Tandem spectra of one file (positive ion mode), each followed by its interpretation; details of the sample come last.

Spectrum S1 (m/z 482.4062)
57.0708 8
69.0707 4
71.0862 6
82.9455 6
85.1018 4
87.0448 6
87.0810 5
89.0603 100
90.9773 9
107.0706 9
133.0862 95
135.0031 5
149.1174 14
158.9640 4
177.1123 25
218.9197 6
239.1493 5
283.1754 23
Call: C25H56NO7+; most likely C25H52O7 as [M+NH4]+. No structure assigned. Class: Organooxygen compounds. (p = 0.88). It comes off at 26.6 min. Energy setting: 27.5.
Structure candidates for C25H52O7 [M+NH4]+, most likely first: CCCCCCCCCCCCCOCCOCCOCCOCCOCCOCCO: 0.24; CCCCCCCCCCCC(C)OCCOCCOCCOCCOCCOCCO (in silico): 0.08; not listed: 0.68
Assigned peaks: m/z 283.1754 C12H27O7+; m/z 239.1493 C10H23O6+; m/z 107.0706 C4H11O3+; m/z 87.0810 C5H11O+; m/z 87.0448 C4H7O2+; m/z 85.1018 C6H13+; m/z 71.0862 C5H11+; m/z 69.0707 C5H9+; m/z 57.0708 C4H9+

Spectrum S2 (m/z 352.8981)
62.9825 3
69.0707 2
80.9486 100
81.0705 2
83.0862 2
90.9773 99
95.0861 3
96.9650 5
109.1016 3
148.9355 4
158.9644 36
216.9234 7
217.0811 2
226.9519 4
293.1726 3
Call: Likely inorganic or metal-containing ion. (p = 0.80). It comes off at 26.6 min. Energy setting: 27.5.

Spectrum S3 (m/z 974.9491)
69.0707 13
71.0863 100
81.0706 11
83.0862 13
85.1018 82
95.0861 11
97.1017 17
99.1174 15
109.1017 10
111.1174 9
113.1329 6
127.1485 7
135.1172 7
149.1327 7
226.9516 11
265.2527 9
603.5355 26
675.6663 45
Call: Tentative composition C63H124NO5+. It comes off at 26.7 min. Energy setting: 27.5.
Assigned peaks: m/z 675.6663 C45H87O3+; m/z 127.1485 C9H19+; m/z 113.1329 C8H17+; m/z 111.1174 C8H15+; m/z 109.1017 C8H13+; m/z 99.1174 C7H15+; m/z 97.1017 C7H13+; m/z 95.0861 C7H11+; m/z 85.1018 C6H13+; m/z 83.0862 C6H11+; m/z 81.0706 C6H9+; m/z 71.0863 C5H11+; m/z 69.0707 C5H9+

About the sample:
Sample origin: Homo sapiens
Acquired on: Thermo Q Exactive Orbitrap
Sample: material: adipose tissue; extract: hexane phase (neutral lipids); clinical group: healthy; chromatography: Reversed phase; Thermo Accucore C18 (150 x 2.1mm,2.6um); extraction phase: HEX; sample source: Gluteal WAT
Project: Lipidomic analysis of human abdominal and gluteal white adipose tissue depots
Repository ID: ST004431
